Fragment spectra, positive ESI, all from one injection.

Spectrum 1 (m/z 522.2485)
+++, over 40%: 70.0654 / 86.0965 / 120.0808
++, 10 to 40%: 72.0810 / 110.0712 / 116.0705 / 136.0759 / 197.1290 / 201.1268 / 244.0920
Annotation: By mass alone: 120.0808 C8H10N+, 116.0705 C5H10NO2+, 86.0965 C5H12N+, 72.0810 C4H10N+, 70.0654 C4H8N+. Possible markers: 120.0808 (phenylalanine immonium), 86.0965 (leucine or isoleucine immonium), 70.0654 (proline immonium). Retention time: 160 s.

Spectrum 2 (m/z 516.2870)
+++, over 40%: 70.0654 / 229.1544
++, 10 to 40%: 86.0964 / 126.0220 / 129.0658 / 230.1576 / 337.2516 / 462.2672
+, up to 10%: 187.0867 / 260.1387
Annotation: By mass alone: 86.0964 C5H12N+, 70.0654 C4H8N+. Possible markers: 86.0964 (leucine or isoleucine immonium), 70.0654 (proline immonium). Retention time: 174 s.

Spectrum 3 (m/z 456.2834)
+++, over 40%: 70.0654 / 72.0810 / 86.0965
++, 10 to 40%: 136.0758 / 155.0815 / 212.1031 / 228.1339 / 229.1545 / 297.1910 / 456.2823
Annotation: Likely formula C21H37N5O6 ([M+H]+, ion C21H38N5O6+). Confidence 0.79. Retention time: 153 s.
Peak formulas, by exact mass: 70.0654: C4H8N+; 72.0810: C4H10N+; 86.0965: C5H12N+; 136.0758: C8H10NO+; 155.0815: C7H11N2O2+; 212.1031: C9H14N3O3+; 228.1339: C10H18N3O3+; 229.1545: C11H21N2O3+; 297.1910: C14H25N4O3+; 456.2823: C21H38N5O6+ (precursor)

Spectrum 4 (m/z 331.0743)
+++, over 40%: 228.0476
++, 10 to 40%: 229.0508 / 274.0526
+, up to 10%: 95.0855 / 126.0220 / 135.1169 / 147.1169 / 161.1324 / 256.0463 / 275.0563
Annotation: Formula candidates: C16H15N2O4S+ (score 0.62, explains 82%). The first would be C16H14N2O4S as [M+H]+. If C16H15N2O4S+: fragments: 274.0526 C14H12NO3S+, 228.0476 C13H10NOS+. Retention time: 232 s.

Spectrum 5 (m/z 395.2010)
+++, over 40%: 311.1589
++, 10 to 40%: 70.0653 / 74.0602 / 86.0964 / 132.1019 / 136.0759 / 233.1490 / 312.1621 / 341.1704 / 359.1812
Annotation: Likely formula C16H30N2O9 ([M+H]+, ion C16H31N2O9+). Confidence 0.73. Retention time: 41 s.
Peak formulas, by exact mass: 70.0653: C4H8N+; 74.0602: C3H8NO+; 86.0964: C5H12N+; 132.1019: C6H14NO2+; 136.0759: C8H10NO+; 233.1490: C10H21N2O4+; 311.1589: C15H23N2O5+; 341.1704: C16H25N2O6+; 359.1812: C16H27N2O7+

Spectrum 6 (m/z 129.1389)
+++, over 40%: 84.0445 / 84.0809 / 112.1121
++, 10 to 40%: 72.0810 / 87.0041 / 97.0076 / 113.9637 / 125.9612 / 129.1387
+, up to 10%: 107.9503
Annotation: Likely formula C7H16N2 ([M+H]+, ion C7H17N2+). Confidence 0.83. Retention time: 82 s.
Peak formulas, by exact mass: 72.0810: C4H10N+; 84.0809: C5H10N+; 112.1121: C7H14N+; 129.1387: C7H17N2+ (precursor)

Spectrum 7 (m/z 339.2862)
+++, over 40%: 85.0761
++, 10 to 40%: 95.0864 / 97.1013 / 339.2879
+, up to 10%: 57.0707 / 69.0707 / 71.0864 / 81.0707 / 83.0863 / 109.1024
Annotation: By mass alone: 109.1024 C8H13+, 97.1013 C7H13+, 95.0864 C7H11+, 85.0761 C4H9N2+, 83.0863 C6H11+, 81.0707 C6H9+, 71.0864 C5H11+, 69.0707 C5H9+, 57.0707 C4H9+. Retention time: 353 s.

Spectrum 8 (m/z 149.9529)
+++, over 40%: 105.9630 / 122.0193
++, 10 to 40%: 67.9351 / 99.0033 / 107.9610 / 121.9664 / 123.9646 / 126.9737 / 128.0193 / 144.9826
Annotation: Likely inorganic or metal-containing ion. Confidence 0.80. Retention time: 10 s.

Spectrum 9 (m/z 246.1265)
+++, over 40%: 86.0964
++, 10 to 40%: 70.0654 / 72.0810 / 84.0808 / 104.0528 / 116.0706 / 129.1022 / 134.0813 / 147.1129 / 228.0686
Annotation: By mass alone: 116.0706 C5H10NO2+, 86.0964 C5H12N+, 84.0808 C5H10N+, 72.0810 C4H10N+, 70.0654 C4H8N+. Possible markers: 86.0964 (leucine or isoleucine immonium), 84.0808 (lysine or pipecolate immonium). Retention time: 62 s.

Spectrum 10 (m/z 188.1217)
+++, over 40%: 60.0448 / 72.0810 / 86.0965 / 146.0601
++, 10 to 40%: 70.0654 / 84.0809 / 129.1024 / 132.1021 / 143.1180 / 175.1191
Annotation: By mass alone: 86.0965 C5H12N+, 84.0809 C5H10N+, 72.0810 C4H10N+, 70.0654 C4H8N+. Possible markers: 86.0965 (leucine or isoleucine immonium), 84.0809 (lysine or pipecolate immonium), 70.0654 (proline immonium). Retention time: 60 s.

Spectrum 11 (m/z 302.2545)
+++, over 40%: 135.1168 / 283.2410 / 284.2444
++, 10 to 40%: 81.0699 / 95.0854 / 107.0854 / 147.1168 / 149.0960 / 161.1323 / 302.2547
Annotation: The ion is C21H33O+. What was isolated is the M+1 isotope of that ion. Confidence 0.98. Retention time: 326 s.

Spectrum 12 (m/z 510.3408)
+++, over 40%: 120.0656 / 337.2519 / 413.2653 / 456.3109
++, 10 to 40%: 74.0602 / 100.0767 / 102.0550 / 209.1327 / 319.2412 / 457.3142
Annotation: Likely Thr-CA, CC(O)C(NC(=O)CCC(C)C1CCC2C3C(O)CC4CC(O)CCC4(C)C3CC(O)C12C)C(=O)O or a close isomer (C28H47NO7, [M+H]+). Confidence 0.85. Retention time: 235 s.
Peak formulas, by exact mass: 74.0602: C3H8NO+; 100.0767: C5H10NO+; 102.0550: C4H8NO2+; 120.0656: C4H10NO3+; 209.1327: C16H17+; 413.2653: C26H37O4+; 456.3109: C28H42NO4+

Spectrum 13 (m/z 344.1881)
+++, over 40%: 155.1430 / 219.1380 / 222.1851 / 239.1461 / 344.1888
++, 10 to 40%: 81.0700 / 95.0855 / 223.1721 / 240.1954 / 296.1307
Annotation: Likely formula C17H29NO4S ([M+H]+, ion C17H30NO4S+). A better scan would help confirm this. Confidence 0.71. Retention time: 254 s.
Peak formulas, by exact mass: 81.0700: C6H9+; 95.0855: C7H11+; 155.1430: C10H19O+; 219.1380: C14H19O2+; 222.1851: C14H24NO+; 239.1461: C14H23OS+; 240.1954: C14H26NO2+; 296.1307: C15H22NO3S+; 344.1888: C17H30NO4S+ (precursor)

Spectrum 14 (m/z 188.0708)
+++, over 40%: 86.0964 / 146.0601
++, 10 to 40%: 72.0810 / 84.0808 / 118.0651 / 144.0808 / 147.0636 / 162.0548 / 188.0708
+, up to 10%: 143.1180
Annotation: The ion is C11H10NO2+. A better scan would help confirm this. Confidence 0.98. Retention time: 85 s.
Peak formulas, by exact mass: 118.0651: C8H8N+; 144.0808: C10H10N+; 146.0601: C9H8NO+; 162.0548: C9H8NO2+; 188.0708: C11H10NO2+ (precursor)

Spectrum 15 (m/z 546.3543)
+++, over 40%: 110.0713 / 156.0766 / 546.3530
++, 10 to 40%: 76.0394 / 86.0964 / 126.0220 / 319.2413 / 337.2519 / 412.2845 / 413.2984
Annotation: Tentatively His-CA, CC(CCC(=O)NC(Cc1cnc[nH]1)C(=O)O)C1CCC2C3C(O)CC4CC(O)CCC4(C)C3CC(O)C12C or a related isomer (C30H47N3O6, [M+H]+). Confidence 0.70. Retention time: 207 s.
Peak formulas, by exact mass: 76.0394: C2H6NO2+; 86.0964: C5H12N+; 110.0713: C5H8N3+; 156.0766: C6H10N3O2+; 319.2413: C24H31+; 337.2519: C24H33O+; 412.2845: C26H38NO3+; 546.3530: C30H48N3O6+ (precursor)

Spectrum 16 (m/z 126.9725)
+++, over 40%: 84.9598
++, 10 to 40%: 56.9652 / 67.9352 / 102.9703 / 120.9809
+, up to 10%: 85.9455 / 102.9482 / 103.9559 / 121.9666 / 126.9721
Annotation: Likely inorganic or metal-containing ion. Confidence 0.80. Retention time: 478 s.

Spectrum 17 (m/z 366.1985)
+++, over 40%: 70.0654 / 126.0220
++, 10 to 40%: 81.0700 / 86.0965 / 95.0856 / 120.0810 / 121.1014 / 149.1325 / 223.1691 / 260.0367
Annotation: By mass alone: 149.1325 C11H17+, 121.1014 C9H13+, 120.0810 C8H10N+, 95.0856 C7H11+, 86.0965 C5H12N+, 81.0700 C6H9+, 70.0654 C4H8N+. Possible markers: 120.0810 (phenylalanine immonium), 86.0965 (leucine or isoleucine immonium), 70.0654 (proline immonium). Retention time: 184 s.

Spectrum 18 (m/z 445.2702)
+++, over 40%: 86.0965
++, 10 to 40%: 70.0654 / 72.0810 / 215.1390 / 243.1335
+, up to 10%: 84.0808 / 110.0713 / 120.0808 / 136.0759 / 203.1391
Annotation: Formula candidates: C25H37N2O5+ (score 0.12, explains 96%). By mass alone: 120.0808 C8H10N+, 86.0965 C5H12N+, 84.0808 C5H10N+, 72.0810 C4H10N+, 70.0654 C4H8N+. Possible markers: 86.0965 (leucine or isoleucine immonium), 70.0654 (proline immonium). Retention time: 140 s.

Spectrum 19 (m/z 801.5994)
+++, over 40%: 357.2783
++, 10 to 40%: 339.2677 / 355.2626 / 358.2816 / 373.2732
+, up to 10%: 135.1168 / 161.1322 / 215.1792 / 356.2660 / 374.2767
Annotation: By mass alone: 161.1322 C12H17+, 135.1168 C10H15+. Retention time: 304 s.

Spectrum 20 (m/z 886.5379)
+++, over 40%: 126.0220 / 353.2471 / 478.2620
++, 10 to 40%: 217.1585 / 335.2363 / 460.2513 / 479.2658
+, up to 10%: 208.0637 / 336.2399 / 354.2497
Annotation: No confident match or formula. Retention time: 254 s.

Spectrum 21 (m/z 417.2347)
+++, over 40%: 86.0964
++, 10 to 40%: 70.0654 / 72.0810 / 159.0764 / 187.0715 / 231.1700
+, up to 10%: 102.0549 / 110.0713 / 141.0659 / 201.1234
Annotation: Likely formula C18H32N4O7 ([M+H]+, ion C18H33N4O7+). Confidence 0.90. Retention time: 113 s.
Peak formulas, by exact mass: 70.0654: C4H8N+; 72.0810: C4H10N+; 86.0964: C5H12N+; 102.0549: C4H8NO2+; 110.0713: C5H8N3+; 141.0659: C6H9N2O2+; 159.0764: C6H11N2O3+; 187.0715: C7H11N2O4+; 201.1234: C9H17N2O3+; 231.1700: C11H23N2O3+

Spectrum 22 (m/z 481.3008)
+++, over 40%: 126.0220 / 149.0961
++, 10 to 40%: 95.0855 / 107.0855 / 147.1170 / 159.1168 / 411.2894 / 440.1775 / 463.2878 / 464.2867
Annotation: Tentative composition C27H45O5S+. This spectrum alone may not be enough to confirm it. Confidence 0.59. Retention time: 283 s.
Peak formulas, by exact mass: 95.0855: C7H11+; 107.0855: C8H11+; 147.1170: C11H15+; 149.0961: C10H13O+; 159.1168: C12H15+; 463.2878: C27H43O4S+

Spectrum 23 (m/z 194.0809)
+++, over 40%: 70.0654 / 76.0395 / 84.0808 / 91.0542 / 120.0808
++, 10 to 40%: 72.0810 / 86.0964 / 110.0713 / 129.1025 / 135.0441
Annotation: Likely Phenylacetylglycine, O=C(O)CNC(=O)Cc1ccccc1 (C10H11NO3, [M+H]+). Confidence 0.82. Retention time: 121 s.
Candidates for C10H11NO3 [M+H]+, with the chance of each: Phenylacetylglycine, O=C(O)CNC(=O)Cc1ccccc1, p=0.82; not listed, p=0.18
Peak formulas, by exact mass: 70.0654: C4H8N+; 76.0395: C2H6NO2+; 91.0542: C7H7+ benzyl/tropylium; 120.0808: C8H10N+; 135.0441: C8H7O2+

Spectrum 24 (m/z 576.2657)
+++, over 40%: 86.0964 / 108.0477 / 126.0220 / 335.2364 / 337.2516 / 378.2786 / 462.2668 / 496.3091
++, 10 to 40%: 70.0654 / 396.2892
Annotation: Tentative composition C27H46NO8S2+. Confidence 0.80. Retention time: 197 s.
Peak formulas, by exact mass: 70.0654: C4H8N+; 86.0964: C5H12N+; 108.0477: C3H10NOS+; 126.0220: C2H8NO3S+; 335.2364: C24H31O+; 337.2516: C24H33O+; 378.2786: C26H36NO+; 396.2892: C26H38NO2+; 496.3091: C27H46NO5S+

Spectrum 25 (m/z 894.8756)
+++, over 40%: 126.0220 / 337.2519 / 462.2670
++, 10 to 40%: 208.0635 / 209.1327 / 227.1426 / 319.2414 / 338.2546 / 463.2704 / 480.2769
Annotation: No confident match or formula. Retention time: 196 s.

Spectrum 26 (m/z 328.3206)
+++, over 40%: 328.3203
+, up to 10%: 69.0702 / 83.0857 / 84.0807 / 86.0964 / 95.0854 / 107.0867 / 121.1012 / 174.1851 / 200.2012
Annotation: Tentative composition C20H42NO2+. Confidence 0.54. Retention time: 200 s.
Peak formulas, by exact mass: 69.0702: C5H9+; 83.0857: C6H11+; 84.0807: C5H10N+; 86.0964: C5H12N+; 95.0854: C7H11+; 107.0867: C8H11+; 121.1012: C9H13+; 174.1851: C10H24NO+; 200.2012: C12H26NO+; 328.3203: C20H42NO2+ (precursor)

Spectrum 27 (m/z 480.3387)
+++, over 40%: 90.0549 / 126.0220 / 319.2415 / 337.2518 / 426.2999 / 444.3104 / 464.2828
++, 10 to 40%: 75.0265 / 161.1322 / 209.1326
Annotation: By mass alone: 161.1322 C12H17+, 90.0549 C3H8NO2+. Retention time: 242 s.

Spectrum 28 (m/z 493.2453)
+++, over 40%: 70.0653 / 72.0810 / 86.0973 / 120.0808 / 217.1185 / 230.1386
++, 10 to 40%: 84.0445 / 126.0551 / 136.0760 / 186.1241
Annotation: By mass alone: 120.0808 C8H10N+, 86.0973 C5H12N+, 84.0445 C4H6NO+, 72.0810 C4H10N+, 70.0653 C4H8N+. Possible markers: 120.0808 (phenylalanine immonium), 86.0973 (leucine or isoleucine immonium), 84.0445 (glutamate or glutamine fragment). Retention time: 85 s.

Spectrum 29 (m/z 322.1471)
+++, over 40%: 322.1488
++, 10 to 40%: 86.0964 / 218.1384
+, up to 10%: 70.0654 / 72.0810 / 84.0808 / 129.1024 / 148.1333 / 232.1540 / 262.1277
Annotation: Likely formula C13H24NO8 ([M]+, ion C13H24NO8+). Confidence 0.79. Retention time: 31 s.
Candidates for C13H24NO8 [M]+, with the chance of each: C[N+](C)(C)CCOCCOC(=O)CC(O)(CC(=O)O)C(=O)O (in silico), p=0.15; not listed, p=0.85
Peak formulas, by exact mass: 70.0654: C4H8N+; 72.0810: C4H10N+; 84.0808: C5H10N+; 86.0964: C5H12N+; 148.1333: C7H18NO2+; 218.1384: C10H20NO4+; 232.1540: C11H22NO4+; 262.1277: C11H20NO6+; 322.1488: C13H24NO8+ (precursor)

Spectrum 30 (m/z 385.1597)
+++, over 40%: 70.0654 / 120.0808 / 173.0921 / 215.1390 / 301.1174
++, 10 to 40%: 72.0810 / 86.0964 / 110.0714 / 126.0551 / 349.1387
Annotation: Tentative composition C17H25N2O8+. Confidence 0.54. Retention time: 54 s.
Candidates for C17H24N2O8 [M+H]+, with the chance of each: O=C(CNC1C(O)OC(CO)C(O)C1O)NC(Cc1ccccc1)C(=O)O (in silico), p=0.07; O=C(CNCC1(O)OC(CO)C(O)C1O)NC(Cc1ccccc1)C(=O)O (in silico), p=0.04; not listed, p=0.89
Peak formulas, by exact mass: 70.0654: C4H8N+; 72.0810: C4H10N+; 86.0964: C5H12N+; 120.0808: C8H10N+; 126.0551: C6H8NO2+; 173.0921: C7H13N2O3+; 215.1390: C10H19N2O3+; 301.1174: C16H17N2O4+; 349.1387: C17H21N2O6+

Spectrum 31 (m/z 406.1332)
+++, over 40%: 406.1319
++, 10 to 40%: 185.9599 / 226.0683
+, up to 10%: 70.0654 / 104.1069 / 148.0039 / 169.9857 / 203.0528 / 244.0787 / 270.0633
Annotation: Tentative composition C14H25NNaO11+. Confidence 0.72. Retention time: 19 s.
Peak formulas, by exact mass: 70.0654: C4H8N+; 104.1069: C5H14NO+; 203.0528: C6H12NaO6+; 226.0683: C8H13NNaO5+; 244.0787: C8H15NNaO6+; 406.1319: C14H25NNaO11+ (precursor)

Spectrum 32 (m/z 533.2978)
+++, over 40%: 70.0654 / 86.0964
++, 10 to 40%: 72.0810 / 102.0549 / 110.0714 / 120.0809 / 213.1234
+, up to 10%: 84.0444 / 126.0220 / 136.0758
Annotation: Tentative composition C26H46NO8S+. What was isolated is the M+1 isotope of that ion. Confidence 0.53. Retention time: 160 s.

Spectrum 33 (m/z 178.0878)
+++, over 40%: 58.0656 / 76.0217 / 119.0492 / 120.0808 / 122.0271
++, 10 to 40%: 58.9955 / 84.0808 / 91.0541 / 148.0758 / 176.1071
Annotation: By mass alone: 120.0808 C8H10N+, 91.0541 C7H7+, 84.0808 C5H10N+, 58.0656 C3H8N+. Possible markers: 120.0808 (phenylalanine immonium), 91.0541 (benzyl or tropylium), 84.0808 (lysine or pipecolate immonium). Retention time: 136 s.

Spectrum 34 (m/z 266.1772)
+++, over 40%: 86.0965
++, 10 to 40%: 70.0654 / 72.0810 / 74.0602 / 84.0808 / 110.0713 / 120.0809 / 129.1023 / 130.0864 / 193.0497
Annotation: Tentative composition C15H24NO3+. A better scan would help confirm this. Confidence 0.66. Retention time: 127 s.
Peak formulas, by exact mass: 70.0654: C4H8N+; 72.0810: C4H10N+; 74.0602: C3H8NO+; 84.0808: C5H10N+; 86.0965: C5H12N+; 120.0809: C8H10N+; 130.0864: C6H12NO2+

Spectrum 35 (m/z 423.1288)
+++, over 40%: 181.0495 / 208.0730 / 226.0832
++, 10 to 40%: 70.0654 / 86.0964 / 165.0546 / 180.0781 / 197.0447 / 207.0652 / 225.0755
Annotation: Formula candidates: C21H19N4O6+ (score 0.10, explains 100%). By mass alone: 86.0964 C5H12N+, 70.0654 C4H8N+. Possible markers: 86.0964 (leucine or isoleucine immonium), 70.0654 (proline immonium). Retention time: 175 s.

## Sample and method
Organism: Mus musculus
Mass spectrometer: Q-Exactive
Preparation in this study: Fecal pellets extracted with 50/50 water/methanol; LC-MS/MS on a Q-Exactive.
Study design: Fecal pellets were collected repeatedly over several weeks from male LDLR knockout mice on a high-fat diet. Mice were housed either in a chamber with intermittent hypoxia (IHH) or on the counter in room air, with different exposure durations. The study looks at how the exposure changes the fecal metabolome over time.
Genotype: LDLR knockout
Dose: 4 weeks
Time: collection 8
Medium: high-fat diet
Latitude and longitude as deposited: 32.84 N, 117.26 W
Extract: 50/50 water/methanol
Setting: On counter
Treatment: room air control
Material: feces
Cage: 11
Data set: Mouse Fecal Metabolites
Repository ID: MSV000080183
